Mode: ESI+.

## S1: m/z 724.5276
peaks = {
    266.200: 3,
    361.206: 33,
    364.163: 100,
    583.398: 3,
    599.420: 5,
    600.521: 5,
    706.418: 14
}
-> Ion formula probably C41H75NO7P+. This scan alone may not settle the call. tR 1218 s.

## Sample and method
Organism or sample type: Homo sapiens
Mass spectrometer: LTQ Velos ETD
Sample: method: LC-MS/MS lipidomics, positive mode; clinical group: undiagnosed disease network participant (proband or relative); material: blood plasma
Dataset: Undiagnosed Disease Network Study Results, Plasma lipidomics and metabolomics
